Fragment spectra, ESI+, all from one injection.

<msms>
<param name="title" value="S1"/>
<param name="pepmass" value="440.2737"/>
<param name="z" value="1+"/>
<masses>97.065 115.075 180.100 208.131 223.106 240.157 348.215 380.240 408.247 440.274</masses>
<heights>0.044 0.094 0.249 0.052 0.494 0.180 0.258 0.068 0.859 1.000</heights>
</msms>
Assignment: Mass differences fit CH4O to 408.247. By mass alone: 115.075 C6H11O2+, 97.065 C6H9O+. Eluted at 6.9 min.

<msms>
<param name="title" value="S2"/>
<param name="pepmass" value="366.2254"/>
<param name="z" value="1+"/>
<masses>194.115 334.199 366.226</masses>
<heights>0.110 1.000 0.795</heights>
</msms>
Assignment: Ion formula probably C18H33NNaO5+. Eluted at 7.2 min.
Peak assignments: m/z 366.226 C18H33NNaO5+ (precursor); m/z 334.199 C17H29NNaO4+ loss of CH4O; m/z 194.115 C9H17NNaO2+

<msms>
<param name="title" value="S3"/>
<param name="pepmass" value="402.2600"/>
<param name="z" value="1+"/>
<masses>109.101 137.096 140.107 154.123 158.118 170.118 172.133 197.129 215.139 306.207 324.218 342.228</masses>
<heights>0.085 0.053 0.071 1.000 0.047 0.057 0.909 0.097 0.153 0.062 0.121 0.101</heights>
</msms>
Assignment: Ion formula probably C19H36N3O6+. Eluted at 6.1 min.
Peak assignments: m/z 342.228 C18H32NO5+ loss of CH4N2O; m/z 324.218 C18H30NO4+ loss of CH6N2O2; m/z 306.207 C18H28NO3+ loss of CH8N2O3; m/z 215.139 C10H19N2O3+; m/z 197.129 C10H17N2O2+; m/z 172.133 C9H18NO2+; m/z 170.118 C9H16NO2+; m/z 158.118 C8H16NO2+; m/z 154.123 C9H16NO+; m/z 140.107 C8H14NO+; m/z 137.096 C9H13O+; m/z 109.101 C8H13+

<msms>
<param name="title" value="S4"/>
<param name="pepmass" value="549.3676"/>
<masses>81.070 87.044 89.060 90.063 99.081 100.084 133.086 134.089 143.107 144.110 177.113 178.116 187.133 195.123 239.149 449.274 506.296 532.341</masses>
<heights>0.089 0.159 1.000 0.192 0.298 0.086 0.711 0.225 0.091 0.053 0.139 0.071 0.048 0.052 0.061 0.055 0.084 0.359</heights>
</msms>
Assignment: Likely formula C24H50O12 ([M+NH4]+, ion C24H54NO12+). What was isolated is the M+1 isotope of that ion. Eluted at 5.3 min.

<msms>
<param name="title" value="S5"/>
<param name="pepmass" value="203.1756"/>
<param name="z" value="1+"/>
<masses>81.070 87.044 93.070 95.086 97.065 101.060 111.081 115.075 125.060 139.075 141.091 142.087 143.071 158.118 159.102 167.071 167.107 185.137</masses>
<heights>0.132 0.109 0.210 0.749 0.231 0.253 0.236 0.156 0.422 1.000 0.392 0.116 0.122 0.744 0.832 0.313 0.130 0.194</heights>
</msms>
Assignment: Mass differences fit C2H7N to 158.118. By mass alone: 158.118 C8H16NO2+, 115.075 C6H11O2+, 101.060 C5H9O2+, 95.086 C7H11+, 87.044 C4H7O2+, 81.070 C6H9+. Eluted at 3.2 min.

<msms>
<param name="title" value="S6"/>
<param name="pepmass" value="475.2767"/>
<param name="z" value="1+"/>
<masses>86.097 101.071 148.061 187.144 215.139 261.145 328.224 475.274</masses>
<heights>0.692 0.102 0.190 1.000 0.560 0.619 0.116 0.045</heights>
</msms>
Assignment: Tentatively CCC(C)C(N)C(=O)NC(CC(C)C)C(=O)NC(C(=O)NC(CCC(=O)O)C(=O)O)C(C)O or a related isomer (C21H38N4O8, [M+H]+). Eluted at 3.8 min.
Peak assignments: m/z 475.274 C21H39N4O8+ (precursor); m/z 328.224 C16H30N3O4+; m/z 261.145 C11H21N2O5+; m/z 215.139 C10H19N2O3+; m/z 187.144 C9H19N2O2+; m/z 148.061 C5H10NO4+; m/z 101.071 C4H9N2O+; m/z 86.097 C5H12N+

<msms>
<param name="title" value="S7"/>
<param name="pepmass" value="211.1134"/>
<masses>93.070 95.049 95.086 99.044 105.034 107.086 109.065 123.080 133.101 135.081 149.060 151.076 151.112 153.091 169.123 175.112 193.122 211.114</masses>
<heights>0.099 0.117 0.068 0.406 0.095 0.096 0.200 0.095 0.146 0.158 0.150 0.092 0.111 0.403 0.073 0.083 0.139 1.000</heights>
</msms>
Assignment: By mass alone: 151.112 C10H15O+, 135.081 C9H11O+, 133.101 C10H13+, 123.080 C8H11O+, 109.065 C7H9O+, 107.086 C8H11+, 95.086 C7H11+, 95.049 C6H7O+, 93.070 C7H9+. Eluted at 4.1 min.

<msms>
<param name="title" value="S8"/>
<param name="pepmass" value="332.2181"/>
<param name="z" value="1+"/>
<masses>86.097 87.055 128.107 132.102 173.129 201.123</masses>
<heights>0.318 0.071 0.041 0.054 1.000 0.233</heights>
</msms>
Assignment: Tentatively Ser-Ile-Leu, CCC(C)C(NC(=O)C(N)CO)C(=O)NC(CC(C)C)C(=O)O or a related isomer (C15H29N3O5, [M+H]+). Class: Carboxylic acids and derivatives. Eluted at 4.2 min.
Candidates for C15H29N3O5 [M+H]+, with the chance of each: Ser-Ile-Ile, CCC(C)C(NC(=O)C(NC(=O)C(N)CO)C(C)CC)C(=O)O, p=16%; Ser-Ile-Leu, CCC(C)C(NC(=O)C(N)CO)C(=O)NC(CC(C)C)C(=O)O, p=10%; Ser-Leu-Leu, CC(C)CC(NC(=O)C(CC(C)C)NC(=O)C(N)CO)C(=O)O, p=4%; Ser-Leu-Ile, CCC(C)C(NC(=O)C(CC(C)C)NC(=O)C(N)CO)C(=O)O, p=4%; none of these, p=66%
Peak assignments: m/z 201.123 C9H17N2O3+; m/z 173.129 C8H17N2O2+; m/z 132.102 C6H14NO2+; m/z 128.107 C7H14NO+; m/z 87.055 C3H7N2O+; m/z 86.097 C5H12N+

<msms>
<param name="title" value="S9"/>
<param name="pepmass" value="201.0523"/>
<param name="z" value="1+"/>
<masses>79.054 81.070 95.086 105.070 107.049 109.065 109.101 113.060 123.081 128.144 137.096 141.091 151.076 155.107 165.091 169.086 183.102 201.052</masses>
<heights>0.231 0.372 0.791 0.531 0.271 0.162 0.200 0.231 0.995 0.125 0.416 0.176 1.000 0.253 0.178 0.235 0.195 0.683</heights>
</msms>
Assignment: By mass alone: 113.060 C6H9O2+, 109.065 C7H9O+, 107.049 C7H7O+, 105.070 C8H9+, 81.070 C6H9+, 79.054 C6H7+. Eluted at 4.9 min.

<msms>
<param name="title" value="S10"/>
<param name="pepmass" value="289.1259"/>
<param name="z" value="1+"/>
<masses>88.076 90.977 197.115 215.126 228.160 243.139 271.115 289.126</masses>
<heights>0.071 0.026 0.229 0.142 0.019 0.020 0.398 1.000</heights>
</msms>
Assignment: Ion formula probably C11H22NaO7+. Eluted at 3.7 min.
Peak assignments: m/z 289.126 C11H22NaO7+ (precursor); m/z 271.115 C11H20NaO6+ loss of H2O; m/z 215.126 C9H20NaO4+ loss of C2H2O3; m/z 197.115 C9H18NaO3+ loss of C2H4O4

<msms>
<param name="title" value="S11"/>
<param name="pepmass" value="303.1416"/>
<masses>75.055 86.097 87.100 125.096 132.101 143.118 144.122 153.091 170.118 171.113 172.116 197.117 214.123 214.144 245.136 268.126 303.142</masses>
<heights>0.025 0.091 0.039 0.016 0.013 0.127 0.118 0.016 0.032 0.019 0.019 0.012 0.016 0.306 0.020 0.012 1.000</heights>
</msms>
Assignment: By mass alone: 171.113 C8H15N2O2+, 170.118 C9H16NO2+, 153.091 C9H13O2+, 143.118 C7H15N2O+, 86.097 C5H12N+, 75.055 C2H7N2O+. Eluted at 4.0 min.

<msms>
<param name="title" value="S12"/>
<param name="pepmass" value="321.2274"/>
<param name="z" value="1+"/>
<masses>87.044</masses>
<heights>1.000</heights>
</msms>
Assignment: Likely formula C16H32O6 ([M+H]+, ion C16H33O6+). Eluted at 6.2 min.
Peak assignments: m/z 87.044 C4H7O2+

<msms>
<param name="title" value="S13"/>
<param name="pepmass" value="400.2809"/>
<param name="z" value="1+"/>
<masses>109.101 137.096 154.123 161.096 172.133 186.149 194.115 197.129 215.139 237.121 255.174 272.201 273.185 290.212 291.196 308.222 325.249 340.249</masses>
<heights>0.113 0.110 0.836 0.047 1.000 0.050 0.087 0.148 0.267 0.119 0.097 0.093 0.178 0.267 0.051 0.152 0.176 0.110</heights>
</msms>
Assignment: Ion formula probably C20H38N3O5+. Eluted at 7.3 min.
Peak assignments: m/z 340.249 C19H34NO4+ loss of CH4N2O; m/z 325.249 C18H33N2O3+ loss of C2H5NO2; m/z 308.222 C18H30NO3+ loss of C2H8N2O2; m/z 291.196 C18H27O3+; m/z 290.212 C18H28NO2+; m/z 273.185 C18H25O2+; m/z 272.201 C18H26NO+; m/z 255.174 C18H23O+; m/z 215.139 C10H19N2O3+; m/z 197.129 C10H17N2O2+; m/z 186.149 C10H20NO2+; m/z 172.133 C9H18NO2+; m/z 161.096 C11H13O+; m/z 154.123 C9H16NO+; m/z 137.096 C9H13O+; m/z 109.101 C8H13+

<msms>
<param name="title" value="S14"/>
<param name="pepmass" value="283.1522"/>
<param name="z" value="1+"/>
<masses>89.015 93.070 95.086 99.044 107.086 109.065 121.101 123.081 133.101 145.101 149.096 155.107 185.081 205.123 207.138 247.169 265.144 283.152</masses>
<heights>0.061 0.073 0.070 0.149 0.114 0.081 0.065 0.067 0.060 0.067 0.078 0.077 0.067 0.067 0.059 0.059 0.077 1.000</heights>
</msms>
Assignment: By mass alone: 155.107 C9H15O2+, 145.101 C11H13+, 133.101 C10H13+, 121.101 C9H13+, 109.065 C7H9O+, 107.086 C8H11+, 99.044 C5H7O2+, 95.086 C7H11+, 93.070 C7H9+. Eluted at 6.6 min.

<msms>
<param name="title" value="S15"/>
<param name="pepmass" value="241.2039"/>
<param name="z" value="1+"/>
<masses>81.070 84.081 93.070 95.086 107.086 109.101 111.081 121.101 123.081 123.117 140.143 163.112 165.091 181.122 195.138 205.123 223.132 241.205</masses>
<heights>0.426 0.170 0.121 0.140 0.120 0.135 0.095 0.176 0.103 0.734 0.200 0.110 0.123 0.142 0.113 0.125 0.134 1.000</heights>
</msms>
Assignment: By mass alone: 140.143 C9H18N+, 84.081 C5H10N+. Eluted at 6.8 min.

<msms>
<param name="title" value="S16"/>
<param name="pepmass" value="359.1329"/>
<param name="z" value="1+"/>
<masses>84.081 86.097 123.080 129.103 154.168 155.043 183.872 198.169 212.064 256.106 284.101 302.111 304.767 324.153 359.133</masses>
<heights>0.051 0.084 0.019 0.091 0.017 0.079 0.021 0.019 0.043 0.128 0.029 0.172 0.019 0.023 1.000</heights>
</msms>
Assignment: Ion formula probably C15H20N4NaO5+. Eluted at 2.6 min.
Candidates for C15H20N4O5 [M+Na]+, with the chance of each: NCC(=O)NCC(=O)NC(Cc1ccccc1)C(=O)NCC(=O)O, p=11%; NCC(=O)NC(Cc1ccccc1)C(=O)NCC(=O)NCC(=O)O, p=3%; none of these, p=86%
Peak assignments: m/z 359.133 C15H20N4NaO5+ (precursor); m/z 302.111 C13H17N3NaO4+ loss of C2H3NO; m/z 284.101 C13H15N3NaO3+ loss of C2H5NO2; m/z 256.106 C12H15N3NaO2+; m/z 212.064 C6H11N3NaO4+; m/z 155.043 C4H8N2NaO3+; m/z 129.103 C6H13N2O+; m/z 123.080 C8H11O+; m/z 86.097 C5H12N+; m/z 84.081 C5H10N+

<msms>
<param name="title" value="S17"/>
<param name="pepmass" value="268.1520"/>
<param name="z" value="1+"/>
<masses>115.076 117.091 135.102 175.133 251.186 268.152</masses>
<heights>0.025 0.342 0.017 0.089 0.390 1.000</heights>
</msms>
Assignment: The ion is C12H23NNaO4+. Another ion of the same compound would help confirm this. Eluted at 4.6 min.
Peak assignments: m/z 268.152 C12H23NNaO4+ (precursor); m/z 175.133 C9H19O3+ loss of C3H4NNaO; m/z 135.102 C6H15O3+; m/z 117.091 C6H13O2+; m/z 115.076 C6H11O2+

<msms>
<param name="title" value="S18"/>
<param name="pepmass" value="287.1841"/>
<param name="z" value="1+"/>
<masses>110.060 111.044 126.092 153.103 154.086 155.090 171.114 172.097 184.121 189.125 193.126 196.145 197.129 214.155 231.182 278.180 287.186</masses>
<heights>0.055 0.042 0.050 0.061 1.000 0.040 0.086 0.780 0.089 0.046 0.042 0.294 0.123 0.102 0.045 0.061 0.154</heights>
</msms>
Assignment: By mass alone: 110.060 C6H8NO+. Eluted at 2.4 min.

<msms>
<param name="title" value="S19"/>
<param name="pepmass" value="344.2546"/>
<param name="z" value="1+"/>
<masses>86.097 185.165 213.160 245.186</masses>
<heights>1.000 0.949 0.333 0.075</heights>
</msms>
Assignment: Tentatively Val-Leu-Ile, CCC(C)C(NC(=O)C(CC(C)C)NC(=O)C(N)C(C)C)C(=O)O or a related isomer (C17H33N3O4, [M+H]+). Eluted at 4.2 min.
Peak assignments: m/z 245.186 C12H25N2O3+ loss of C5H9NO; m/z 213.160 C11H21N2O2+; m/z 185.165 C10H21N2O+; m/z 86.097 C5H12N+

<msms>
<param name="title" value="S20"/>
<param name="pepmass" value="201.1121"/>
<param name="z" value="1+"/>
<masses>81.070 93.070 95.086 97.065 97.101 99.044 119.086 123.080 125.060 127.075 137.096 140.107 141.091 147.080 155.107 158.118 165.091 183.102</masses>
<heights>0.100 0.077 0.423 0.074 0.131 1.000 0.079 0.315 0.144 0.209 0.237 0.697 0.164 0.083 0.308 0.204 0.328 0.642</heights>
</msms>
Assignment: Likely formula C10H16O4 ([M+H]+, ion C10H17O4+). Eluted at 3.3 min.
Candidates for C10H16O4 [M+H]+, with the chance of each: 6,9-dioxo-decanoic acid, CC(=O)CCC(=O)CCCCC(=O)O, p=33%; none of these, p=67%
Peak assignments: m/z 183.102 C10H15O3+ loss of H2O; m/z 165.091 C10H13O2+ loss of 2 H2O; m/z 155.107 C9H15O2+ loss of CH2O2; m/z 147.080 C10H11O+ loss of 3 H2O; m/z 141.091 C8H13O2+ loss of C2H4O2; m/z 137.096 C9H13O+ loss of CH2O2 + H2O; m/z 127.075 C7H11O2+ loss of C3H6O2; m/z 125.060 C7H9O2+ loss of C3H8O2; m/z 123.080 C8H11O+ loss of C2H6O3; m/z 119.086 C9H11+ loss of CH6O4; m/z 99.044 C5H7O2+; m/z 97.101 C7H13+; m/z 97.065 C6H9O+; m/z 95.086 C7H11+; m/z 93.070 C7H9+; m/z 81.070 C6H9+

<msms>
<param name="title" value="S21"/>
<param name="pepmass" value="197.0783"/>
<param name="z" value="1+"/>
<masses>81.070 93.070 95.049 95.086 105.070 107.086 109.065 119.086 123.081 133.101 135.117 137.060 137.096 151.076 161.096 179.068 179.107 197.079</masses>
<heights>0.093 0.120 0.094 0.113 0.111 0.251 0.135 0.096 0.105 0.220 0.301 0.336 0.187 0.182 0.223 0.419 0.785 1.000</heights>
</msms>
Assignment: Ion formula probably C8H14NaO4+. Eluted at 2.4 min.

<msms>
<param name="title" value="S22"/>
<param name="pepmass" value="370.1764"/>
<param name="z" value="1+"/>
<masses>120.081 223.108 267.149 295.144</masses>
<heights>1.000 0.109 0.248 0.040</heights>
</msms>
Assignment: Likely Phe-Gly-Phe, NC(Cc1ccccc1)C(=O)NCC(=O)NC(Cc1ccccc1)C(=O)O or a close isomer (C20H23N3O4, [M+H]+). Eluted at 4.0 min.
Candidates for C20H23N3O4 [M+H]+, with the chance of each: Phe-Gly-Phe, NC(Cc1ccccc1)C(=O)NCC(=O)NC(Cc1ccccc1)C(=O)O, p=71%; none of these, p=29%
Peak assignments: m/z 295.144 C18H19N2O2+ loss of C2H5NO2; m/z 267.149 C17H19N2O+; m/z 223.108 C11H15N2O3+; m/z 120.081 C8H10N+

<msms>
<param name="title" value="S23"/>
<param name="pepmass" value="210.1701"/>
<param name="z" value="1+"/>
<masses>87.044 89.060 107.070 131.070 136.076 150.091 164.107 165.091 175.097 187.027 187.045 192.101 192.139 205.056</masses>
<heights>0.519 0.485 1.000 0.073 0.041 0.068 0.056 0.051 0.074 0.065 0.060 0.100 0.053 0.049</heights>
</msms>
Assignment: Ion formula probably C9H24NO4+. Eluted at 2.3 min.
Peak assignments: m/z 107.070 C4H11O3+; m/z 89.060 C4H9O2+; m/z 87.044 C4H7O2+

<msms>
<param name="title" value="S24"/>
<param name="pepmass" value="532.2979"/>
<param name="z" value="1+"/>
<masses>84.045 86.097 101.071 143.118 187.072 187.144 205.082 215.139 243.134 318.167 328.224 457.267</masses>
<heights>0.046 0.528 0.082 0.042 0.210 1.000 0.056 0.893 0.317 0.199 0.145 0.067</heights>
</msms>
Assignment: Tentatively CCC(C)C(N)C(=O)NC(CC(C)C)C(=O)NC(CCC(=O)O)C(=O)NC(C(=O)NCC(=O)O)C(C)O or a related isomer (C23H41N5O9, [M+H]+). Eluted at 3.8 min.
Peak assignments: m/z 328.224 C16H30N3O4+; m/z 318.167 C13H24N3O6+; m/z 243.134 C11H19N2O4+; m/z 215.139 C10H19N2O3+; m/z 205.082 C7H13N2O5+; m/z 187.144 C9H19N2O2+; m/z 187.072 C7H11N2O4+; m/z 143.118 C7H15N2O+; m/z 101.071 C4H9N2O+; m/z 86.097 C5H12N+; m/z 84.045 C4H6NO+

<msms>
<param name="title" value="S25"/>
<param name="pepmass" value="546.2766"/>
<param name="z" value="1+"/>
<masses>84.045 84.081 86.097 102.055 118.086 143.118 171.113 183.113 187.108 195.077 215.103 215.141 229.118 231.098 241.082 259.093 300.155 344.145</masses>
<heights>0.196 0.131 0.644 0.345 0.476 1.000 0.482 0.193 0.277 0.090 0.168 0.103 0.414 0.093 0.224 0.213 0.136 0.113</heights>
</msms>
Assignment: By mass alone: 171.113 C8H15N2O2+, 143.118 C7H15N2O+, 118.086 C5H12NO2+, 102.055 C4H8NO2+, 86.097 C5H12N+, 84.081 C5H10N+, 84.045 C4H6NO+. Eluted at 3.5 min.

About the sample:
Source given for the study: environmental samples
Acquired on: Q Exactive
Study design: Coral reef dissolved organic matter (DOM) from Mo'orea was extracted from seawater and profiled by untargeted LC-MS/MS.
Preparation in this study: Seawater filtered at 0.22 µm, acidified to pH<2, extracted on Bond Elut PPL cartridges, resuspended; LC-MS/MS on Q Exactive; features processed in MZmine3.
This injection: material: seawater DOM (PPL extract); setting: coral reef, Mo'orea; method: Q Exactive LC-MS/MS, PPL extract
Project: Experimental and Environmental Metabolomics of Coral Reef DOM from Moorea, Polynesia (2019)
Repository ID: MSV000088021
